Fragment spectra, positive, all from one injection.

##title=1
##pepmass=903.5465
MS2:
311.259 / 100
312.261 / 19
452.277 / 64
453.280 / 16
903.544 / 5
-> Best ion formula, uncertain: C42H85N2O14P2+. Class: Glycerophospholipids. (p = 0.82). Elutes at 451 s.

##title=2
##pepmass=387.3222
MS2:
97.077 / 3 <C5H9N2+>
113.071 / 6 <C5H9N2O+>
115.087 / 37 <C5H11N2O+>
116.071 / 23 <C5H10NO2+>
133.096 / 7 <C5H13N2O2+>
141.064 / 4 <C6H9N2O2+>
157.098 / 7 <C7H13N2O2+>
351.299 / 22 <C21H39N2O2+>
352.299 / 4
369.310 / 44 <C21H41N2O3+>
370.311 / 18
387.321 / 100 <C21H43N2O4+ precursor>
-> [M+H]+ of C21H42N2O4; a weak lead is 3-hydroxyhexadecanoyl ornithine, CCCCCCCCCCCCCC(O)CC(=O)NC(CCCN)C(=O)O or something close to it. Class: Carboxylic acids and derivatives. (p = 0.60). Elutes at 437 s.
Candidates for C21H42N2O4 [M+H]+, with the chance of each: 3-hydroxyhexadecanoyl ornithine, CCCCCCCCCCCCCC(O)CC(=O)NC(CCCN)C(=O)O, p=0.60; none of these, p=0.40

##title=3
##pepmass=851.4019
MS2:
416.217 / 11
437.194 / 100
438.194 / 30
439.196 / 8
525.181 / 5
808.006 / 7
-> Best ion formula, uncertain: C48H60NaO12+. (p = 0.79). Elutes at 445 s.

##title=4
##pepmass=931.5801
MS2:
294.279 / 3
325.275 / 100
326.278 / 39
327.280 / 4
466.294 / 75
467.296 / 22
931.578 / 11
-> Best ion formula, uncertain: C44H89N2O14P2+. Class: Glycerophospholipids. (p = 0.81). Elutes at 472 s.

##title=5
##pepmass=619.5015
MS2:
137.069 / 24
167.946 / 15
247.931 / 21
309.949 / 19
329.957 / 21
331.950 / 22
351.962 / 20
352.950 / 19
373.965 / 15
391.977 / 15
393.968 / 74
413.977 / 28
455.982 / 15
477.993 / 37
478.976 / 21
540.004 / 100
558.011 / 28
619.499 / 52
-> Ion formula C35H68N2NaO5+; adduct and structure open. This ion alone may not settle the call. Much of the strong signal is not assigned to this ion. Elutes at 786 s.

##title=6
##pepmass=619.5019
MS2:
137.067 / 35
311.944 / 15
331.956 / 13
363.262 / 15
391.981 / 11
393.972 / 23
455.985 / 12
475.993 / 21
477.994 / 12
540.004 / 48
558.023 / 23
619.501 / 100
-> Ion formula C35H68N2NaO5+; adduct and structure open. This ion alone may not settle the call. Much of the strong signal is not assigned to this ion. Elutes at 726 s.

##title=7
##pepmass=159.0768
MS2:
96.043 / 4 <C5H6NO+>
113.070 / 21 <C5H9N2O+>
114.074 / 6
159.077 / 100 <C6H11N2O3+ precursor>
-> Likely formula C6H10N2O3 ([M+H]+, ion C6H11N2O3+). Class: Carboxylic acids and derivatives. (p = 0.90). Elutes at 32 s.
Candidates for C6H10N2O3 [M+H]+, with the chance of each: 5-hydroxyectoine, CC1=NC(C(=O)O)C(O)CN1, p=0.15; none of these, p=0.85

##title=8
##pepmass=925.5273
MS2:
120.965 / 6
164.008 / 20 <C2H8NNaO4P+>
311.257 / 38
312.259 / 7
431.215 / 32
432.221 / 8
452.274 / 7
474.258 / 85
475.261 / 19
677.969 / 4
789.993 / 6
922.008 / 100
923.011 / 27
924.020 / 9
925.537 / 16 <C42H84N2NaO14P2+ precursor>
-> Best ion formula, uncertain: C42H84N2NaO14P2+. This ion alone may not settle the call. (p = 0.80). Elutes at 450 s.

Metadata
Source: Achromobacter
Mass spectrometer: maXis
Material: bacterial culture
Medium: LB
Health: cystic fibrosis lung isolate
Project: MicrobialIsolates CFlungs
Accession: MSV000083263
